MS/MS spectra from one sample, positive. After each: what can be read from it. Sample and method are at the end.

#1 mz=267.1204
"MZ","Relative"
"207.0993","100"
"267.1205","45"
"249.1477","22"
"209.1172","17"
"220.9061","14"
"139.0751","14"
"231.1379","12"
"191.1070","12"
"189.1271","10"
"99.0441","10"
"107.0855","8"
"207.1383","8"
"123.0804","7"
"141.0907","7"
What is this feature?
Likely formula C12H20O5 ([M+Na]+, ion C12H20NaO5+). A better scan would help confirm this. Eluted at 480 s.
Annotated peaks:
  m/z 99.0441 C5H7O2+
  m/z 107.0855 C8H11+
  m/z 123.0804 C8H11O+
  m/z 139.0751 C8H11O2+
  m/z 141.0907 C8H13O2+
  m/z 191.1070 C12H15O2+
  m/z 207.0993 C10H16NaO3+
  m/z 209.1172 C12H17O3+
  m/z 267.1205 C12H20NaO5+ precursor

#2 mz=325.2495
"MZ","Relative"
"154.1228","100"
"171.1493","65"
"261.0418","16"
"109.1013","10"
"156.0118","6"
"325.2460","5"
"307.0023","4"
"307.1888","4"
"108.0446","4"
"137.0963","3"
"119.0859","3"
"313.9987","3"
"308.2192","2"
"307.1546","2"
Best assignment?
Likely formula C18H32N2O3 ([M+H]+, ion C18H33N2O3+). Eluted at 484 s.
Annotated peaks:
  m/z 108.0446 C6H6NO+
  m/z 109.1013 C8H13+
  m/z 154.1228 C9H16NO+
  m/z 171.1493 C9H19N2O+
  m/z 325.2460 C18H33N2O3+ precursor

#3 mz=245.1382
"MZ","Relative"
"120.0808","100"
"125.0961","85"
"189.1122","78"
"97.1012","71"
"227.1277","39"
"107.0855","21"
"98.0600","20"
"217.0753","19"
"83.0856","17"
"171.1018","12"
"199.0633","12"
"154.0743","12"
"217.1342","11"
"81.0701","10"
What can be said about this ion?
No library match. Formula: undetermined. Precursor loses H2O to 227.1277, C3H9NO2 to 154.0743, C6H10O5 to 83.0856. By mass alone: 120.0808 C8H10N+, 107.0855 C8H11+, 97.1012 C7H13+, 83.0856 C6H11+, 81.0701 C6H9+. Eluted at 458 s.

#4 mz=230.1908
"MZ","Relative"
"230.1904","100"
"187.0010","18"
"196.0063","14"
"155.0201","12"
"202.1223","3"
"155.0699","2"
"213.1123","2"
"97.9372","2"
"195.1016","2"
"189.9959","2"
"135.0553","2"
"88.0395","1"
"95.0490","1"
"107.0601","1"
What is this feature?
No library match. Formula: undetermined. Eluted at 461 s.

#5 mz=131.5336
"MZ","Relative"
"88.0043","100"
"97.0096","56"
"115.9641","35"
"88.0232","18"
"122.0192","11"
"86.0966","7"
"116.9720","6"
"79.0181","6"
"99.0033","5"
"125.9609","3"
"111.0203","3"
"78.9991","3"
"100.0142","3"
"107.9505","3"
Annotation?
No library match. Formula: undetermined. Eluted at 489 s.

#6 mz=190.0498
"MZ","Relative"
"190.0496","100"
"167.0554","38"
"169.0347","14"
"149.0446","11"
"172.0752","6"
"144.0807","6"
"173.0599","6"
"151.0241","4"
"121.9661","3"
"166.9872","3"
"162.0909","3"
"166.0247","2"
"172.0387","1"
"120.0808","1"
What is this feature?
Composition C10H8NO3+; not identified further. Eluted at 469 s.

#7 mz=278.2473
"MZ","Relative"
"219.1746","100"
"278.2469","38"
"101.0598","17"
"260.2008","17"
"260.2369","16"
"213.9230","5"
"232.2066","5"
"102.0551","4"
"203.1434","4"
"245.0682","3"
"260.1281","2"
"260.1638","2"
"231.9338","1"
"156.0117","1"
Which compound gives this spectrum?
Likely formula C18H31NO ([M+H]+, ion C18H32NO+). Class: Benzene and substituted derivatives. Eluted at 483 s.
Annotated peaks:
  m/z 219.1746 C15H23O+
  m/z 232.2066 C16H26N+
  m/z 260.2369 C18H30N+
  m/z 278.2469 C18H32NO+ precursor

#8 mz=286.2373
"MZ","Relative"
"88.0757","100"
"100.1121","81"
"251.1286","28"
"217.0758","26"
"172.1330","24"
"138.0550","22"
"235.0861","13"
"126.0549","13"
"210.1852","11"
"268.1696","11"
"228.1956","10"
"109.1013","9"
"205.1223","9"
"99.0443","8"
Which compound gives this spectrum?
Likely formula C16H31NO3 ([M+H]+, ion C16H32NO3+). Eluted at 452 s.
Annotated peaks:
  m/z 88.0757 C4H10NO+
  m/z 99.0443 C5H7O2+
  m/z 100.1121 C6H14N+
  m/z 109.1013 C8H13+
  m/z 126.0549 C6H8NO2+
  m/z 172.1330 C9H18NO2+
  m/z 210.1852 C13H24NO+
  m/z 228.1956 C13H26NO2+

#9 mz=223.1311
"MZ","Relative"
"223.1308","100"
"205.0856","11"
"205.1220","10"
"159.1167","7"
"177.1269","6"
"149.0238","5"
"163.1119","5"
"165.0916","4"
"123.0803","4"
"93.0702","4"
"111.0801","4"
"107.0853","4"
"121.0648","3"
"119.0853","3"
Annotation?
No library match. Formula: undetermined. Precursor loses CH2O2 to 177.1269. By mass alone: 159.1167 C12H15+, 119.0853 C9H11+, 107.0853 C8H11+. Eluted at 468 s.

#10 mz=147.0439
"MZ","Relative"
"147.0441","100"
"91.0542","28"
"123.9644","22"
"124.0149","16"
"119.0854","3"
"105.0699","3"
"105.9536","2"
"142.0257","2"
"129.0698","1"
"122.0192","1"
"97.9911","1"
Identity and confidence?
Composition C9H7O2+; not identified further. Eluted at 474 s.

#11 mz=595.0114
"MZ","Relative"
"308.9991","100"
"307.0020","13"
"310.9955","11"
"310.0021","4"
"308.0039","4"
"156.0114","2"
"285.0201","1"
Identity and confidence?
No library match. Tentative formulas, best first: C23H16O17P+ (100% of fragment height). Eluted at 486 s.

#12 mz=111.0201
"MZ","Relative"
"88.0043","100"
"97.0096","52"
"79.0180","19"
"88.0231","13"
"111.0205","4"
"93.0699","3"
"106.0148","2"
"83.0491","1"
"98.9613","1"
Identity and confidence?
Best ion formula, uncertain: C2H8O3P+. Possibly formed in the source. Some main peaks are unassigned, so the spectrum may be mixed. Eluted at 457 s.

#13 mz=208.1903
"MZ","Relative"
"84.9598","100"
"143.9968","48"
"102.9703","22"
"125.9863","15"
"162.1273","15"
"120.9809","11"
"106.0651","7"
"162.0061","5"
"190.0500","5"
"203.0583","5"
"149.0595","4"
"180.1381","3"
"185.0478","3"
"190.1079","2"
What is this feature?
Best ion formula, uncertain: C10H26NO3+. The call may need more than this one scan. Some main peaks are unassigned, so the spectrum may be mixed. Eluted at 465 s.

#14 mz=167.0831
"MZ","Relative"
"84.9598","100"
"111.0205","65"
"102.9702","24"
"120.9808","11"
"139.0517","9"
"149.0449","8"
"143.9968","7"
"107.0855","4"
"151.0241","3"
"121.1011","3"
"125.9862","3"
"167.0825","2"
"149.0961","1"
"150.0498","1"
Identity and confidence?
Likely formula C6H15O3P ([M+H]+, ion C6H16O3P+). Some main peaks are unassigned, so the spectrum may be mixed. Eluted at 460 s.

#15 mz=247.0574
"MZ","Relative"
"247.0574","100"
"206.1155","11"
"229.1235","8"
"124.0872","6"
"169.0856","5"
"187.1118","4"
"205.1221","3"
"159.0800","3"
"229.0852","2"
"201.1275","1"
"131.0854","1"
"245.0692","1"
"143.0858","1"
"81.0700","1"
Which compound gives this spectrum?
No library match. Formula: undetermined. By mass alone: 81.0700 C6H9+. Eluted at 483 s.
